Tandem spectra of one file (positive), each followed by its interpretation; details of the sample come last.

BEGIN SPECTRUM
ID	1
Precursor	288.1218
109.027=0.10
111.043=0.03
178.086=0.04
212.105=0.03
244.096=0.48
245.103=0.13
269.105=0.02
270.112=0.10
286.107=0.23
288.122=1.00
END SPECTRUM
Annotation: C16H18NO4+; most likely C16H17NO4 as [M+H]+. No structure assigned. This scan alone may not settle the call. Estimated probability 0.85. It comes off at 1.0 min.

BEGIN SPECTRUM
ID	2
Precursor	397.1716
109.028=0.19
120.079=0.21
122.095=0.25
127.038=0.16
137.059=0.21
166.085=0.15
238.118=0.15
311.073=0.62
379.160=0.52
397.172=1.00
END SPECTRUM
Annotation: Tentative formulas, best first: C17H25N4O7+ 0.36. Mass differences fit H2O to 379.160. It comes off at 0.7 min.

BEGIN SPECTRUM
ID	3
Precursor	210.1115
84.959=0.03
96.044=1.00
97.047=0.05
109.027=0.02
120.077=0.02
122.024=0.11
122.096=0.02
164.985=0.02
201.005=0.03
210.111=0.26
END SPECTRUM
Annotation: Ion formula probably C11H16NO3+. Estimated probability 0.58. It comes off at 1.4 min.
Candidates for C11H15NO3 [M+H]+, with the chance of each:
6-(4-oxo-1-pyridinyl)hexanoic acid, O=C(O)CCCCCn1ccc(=O)cc1 0.11
6-pyridin-3-yloxyhexanoic acid, O=C(O)CCCCCOc1cccnc1 0.05
none of these 0.84

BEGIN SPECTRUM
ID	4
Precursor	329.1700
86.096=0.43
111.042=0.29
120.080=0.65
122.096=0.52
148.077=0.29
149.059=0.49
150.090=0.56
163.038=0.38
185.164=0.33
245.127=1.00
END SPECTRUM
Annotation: Main product ions: 245.127 C14H17N2O2+, 150.090 C9H12NO+, 149.059 C9H9O2+, 122.096 C8H12N+, 120.080 C8H10N+, 86.096 C5H12N+. C15H25N2O6+; most likely C15H24N2O6 as [M+H]+. No structure assigned. Estimated probability 0.72. It comes off at 0.8 min.

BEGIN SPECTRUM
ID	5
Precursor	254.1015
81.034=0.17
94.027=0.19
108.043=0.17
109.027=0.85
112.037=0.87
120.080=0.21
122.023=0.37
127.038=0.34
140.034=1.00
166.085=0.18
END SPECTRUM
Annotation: Fragment formulas: 140.034 C6H6NO3+, 122.023 C6H4NO2+, 112.037 C5H6NO2+, 109.027 C6H5O2+. Ion formula probably C12H16NO5+. Estimated probability 0.72. It comes off at 0.8 min.

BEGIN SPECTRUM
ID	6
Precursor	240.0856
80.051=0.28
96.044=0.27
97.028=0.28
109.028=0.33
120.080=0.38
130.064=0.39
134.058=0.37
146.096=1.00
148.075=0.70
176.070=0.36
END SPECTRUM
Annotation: Fragments: 148.075 C9H10NO+, 130.064 C9H8N+. Ion formula probably C11H14NO5+. Estimated probability 0.76. It comes off at 0.6 min.

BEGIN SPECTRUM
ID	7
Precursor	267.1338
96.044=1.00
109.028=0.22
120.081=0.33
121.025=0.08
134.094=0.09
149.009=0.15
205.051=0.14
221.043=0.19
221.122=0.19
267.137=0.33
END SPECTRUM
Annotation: C13H19N2O4+; most likely C13H18N2O4 as [M+H]+. No structure assigned. Likely class: Carboxylic acids and derivatives. This scan alone may not settle the call. Estimated probability 0.74. It comes off at 1.4 min.

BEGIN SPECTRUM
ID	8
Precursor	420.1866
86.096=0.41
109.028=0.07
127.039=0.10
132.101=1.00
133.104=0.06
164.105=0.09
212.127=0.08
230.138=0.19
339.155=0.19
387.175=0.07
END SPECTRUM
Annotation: Ion formula probably C18H30NO10+. Another ion of the same compound would help confirm this. Estimated probability 0.69. It comes off at 0.4 min.

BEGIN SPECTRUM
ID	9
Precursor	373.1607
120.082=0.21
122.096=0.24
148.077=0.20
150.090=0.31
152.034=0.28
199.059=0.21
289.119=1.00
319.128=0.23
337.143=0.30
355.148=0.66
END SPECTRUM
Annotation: Ion formula probably C16H25N2O8+. Another ion of the same compound would help confirm this. Estimated probability 0.55. It comes off at 1.2 min.

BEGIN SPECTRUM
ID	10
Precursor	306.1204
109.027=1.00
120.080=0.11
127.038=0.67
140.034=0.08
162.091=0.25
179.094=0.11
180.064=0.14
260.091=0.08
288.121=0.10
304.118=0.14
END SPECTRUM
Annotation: Tentative formulas, best first: C12H20NO8+ 0.13. Small ions: 140.034 C6H6NO3+, 120.080 C8H10N+. It comes off at 0.5 min.

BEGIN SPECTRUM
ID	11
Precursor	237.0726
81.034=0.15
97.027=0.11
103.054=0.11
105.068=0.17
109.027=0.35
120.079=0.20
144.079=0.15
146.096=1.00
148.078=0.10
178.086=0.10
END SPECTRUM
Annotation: Not annotated. It comes off at 0.7 min.

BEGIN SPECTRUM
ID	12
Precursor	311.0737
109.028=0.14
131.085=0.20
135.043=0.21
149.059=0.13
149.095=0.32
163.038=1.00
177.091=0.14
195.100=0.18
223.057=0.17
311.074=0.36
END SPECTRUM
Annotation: Small ions: 131.085 C10H11+. It comes off at 1.0 min.

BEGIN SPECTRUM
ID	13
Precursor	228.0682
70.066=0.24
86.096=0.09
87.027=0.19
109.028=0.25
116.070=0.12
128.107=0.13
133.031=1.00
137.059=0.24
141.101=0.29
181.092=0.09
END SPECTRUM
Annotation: Tentative formulas, best first: C10H14NO3S+ 0.67. Top candidate: [M+H]+ of C10H13NO3S. If C10H14NO3S+: fragments: 133.031 C5H9O2S+, 109.028 C6H5O2+. It comes off at 0.7 min.

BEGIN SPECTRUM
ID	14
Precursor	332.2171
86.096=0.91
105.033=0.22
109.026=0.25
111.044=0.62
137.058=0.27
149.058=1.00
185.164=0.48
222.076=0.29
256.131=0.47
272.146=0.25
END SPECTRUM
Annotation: C15H30N3O5+; most likely C15H29N3O5 as [M+H]+. No structure assigned. This scan alone may not settle the call. Estimated probability 0.90. It comes off at 0.8 min.

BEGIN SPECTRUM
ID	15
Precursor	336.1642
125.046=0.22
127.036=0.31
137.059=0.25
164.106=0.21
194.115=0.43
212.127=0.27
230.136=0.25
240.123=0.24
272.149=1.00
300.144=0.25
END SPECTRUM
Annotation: Peaks explained: 272.149 C13H22NO5+, 212.127 C11H18NO3+, 194.115 C11H16NO2+. C14H26NO8+; most likely C14H25NO8 as [M+H]+. No structure assigned. Estimated probability 0.77. It comes off at 0.7 min.

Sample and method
Source given for the study: food metagenome
Instrument: maXis
Food category: food_source_plant
Method: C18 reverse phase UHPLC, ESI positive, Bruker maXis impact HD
Setting: liquid
Material: Vinegar
Extract: ethanol-water (9:1)
Title: GFOP - Food - Beverage - Data set 1
Accession: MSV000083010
